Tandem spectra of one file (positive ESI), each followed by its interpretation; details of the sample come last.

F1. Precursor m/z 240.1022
++++ (over 60%): 121.028 [C7H5O2+]
++ (5 to 25%): 120.081 [C8H10N+]; 122.032; 240.103 [C15H14NO2+ (precursor)]
-> Best ion formula, uncertain: C15H14NO2+. It comes off at 4.6 min.

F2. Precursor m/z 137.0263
++++ (over 60%): 119.017 [C4H7O2S+ (H2O lost)]; 137.026 [C4H9O3S+ (precursor)]
++ (5 to 25%): 91.038 [C3H7O3+ (CH2S lost)]; 96.056; 108.053; 121.100
-> Best ion formula, uncertain: C4H9O3S+. It comes off at 4.7 min.
Structure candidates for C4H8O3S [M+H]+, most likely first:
- 1,1-dioxothiolan-3-ol, O=S1(=O)CCC(O)C1 (0.15)
- something else (0.85)

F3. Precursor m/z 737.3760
++++ (over 60%): 557.311 [C32H45O8+]
+++ (25 to 60%): 149.097 [C10H13O+]; 479.279 [C30H39O5+]; 497.296 [C23H45O11+]; 539.300 [C32H43O7+]; 558.317 [C32H46O8+•]
++ (5 to 25%): 121.101 [C9H13+]; 131.085 [C10H11+]; 133.099; 137.095; 143.083; 159.116 [C12H15+]; 175.112 [C12H15O+]; 187.113; 251.067; 281.074; 285.183 [C19H25O2+]; 303.197; 313.152; 325.101; 415.265; 443.251 [C19H39O11+]; 451.283 [C29H39O4+]; 480.295; 498.287; 521.289; 540.287 [C35H40O5+•]; 734.316
-> Best ion formula, uncertain: C38H57O14+. It comes off at 4.9 min.

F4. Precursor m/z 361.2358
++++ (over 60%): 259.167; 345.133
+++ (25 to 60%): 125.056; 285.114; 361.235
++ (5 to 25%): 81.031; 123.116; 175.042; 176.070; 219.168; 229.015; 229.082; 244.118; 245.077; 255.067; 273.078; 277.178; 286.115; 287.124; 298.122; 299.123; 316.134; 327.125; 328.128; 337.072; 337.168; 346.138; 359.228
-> Best ion formula, uncertain: C20H34NaO4+. Much of the strong signal is not assigned to this ion. It comes off at 5.1 min.

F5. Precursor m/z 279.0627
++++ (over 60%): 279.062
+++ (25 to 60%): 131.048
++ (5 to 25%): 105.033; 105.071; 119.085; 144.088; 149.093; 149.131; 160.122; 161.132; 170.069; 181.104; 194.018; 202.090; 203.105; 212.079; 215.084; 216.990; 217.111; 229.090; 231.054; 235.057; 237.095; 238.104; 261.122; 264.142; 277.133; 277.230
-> Best ion formula, uncertain: C15H12NaO4+. It comes off at 5.1 min.

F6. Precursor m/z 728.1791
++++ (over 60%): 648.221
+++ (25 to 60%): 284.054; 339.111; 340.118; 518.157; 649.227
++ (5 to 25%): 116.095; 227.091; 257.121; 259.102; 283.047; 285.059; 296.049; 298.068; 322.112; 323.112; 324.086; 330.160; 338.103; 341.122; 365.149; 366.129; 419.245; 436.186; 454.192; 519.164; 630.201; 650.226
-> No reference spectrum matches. Formula: undetermined. Precursor loses SO3 to 648.221. It comes off at 5.2 min.

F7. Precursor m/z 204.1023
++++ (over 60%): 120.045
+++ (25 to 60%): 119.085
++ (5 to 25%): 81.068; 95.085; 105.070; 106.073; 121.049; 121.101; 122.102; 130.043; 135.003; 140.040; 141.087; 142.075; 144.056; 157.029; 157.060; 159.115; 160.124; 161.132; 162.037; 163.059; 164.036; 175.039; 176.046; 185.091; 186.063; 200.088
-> Best ion formula, uncertain: C12H14NO2+. It comes off at 5.2 min.

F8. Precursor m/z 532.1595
++++ (over 60%): 288.085 [C12H16O8+•]
+++ (25 to 60%): 273.062 [C11H13O8+]; 532.161 [C29H26NO9+ (precursor)]
++ (5 to 25%): 230.042 [C9H10O7+•]; 258.038 [C10H10O8+•]; 274.067; 287.081; 289.089; 514.163
+ (up to 5%): 157.065; 159.118; 189.055; 193.115; 199.109; 211.075; 231.049; 242.080; 244.061 [C13H10NO4+]; 259.095; 279.090; 281.123; 290.086; 291.072; 302.119; 327.124; 395.252; 513.083; 530.149
-> Best ion formula, uncertain: C29H26NO9+. It comes off at 5.2 min.

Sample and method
Organism or sample type: Citrus sinensis
Acquired on: maXis 4G
Preparation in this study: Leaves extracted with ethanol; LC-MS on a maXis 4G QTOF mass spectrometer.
Method: maXis 4G LC-MS
Material: leaf
Extract: ethanol
Project: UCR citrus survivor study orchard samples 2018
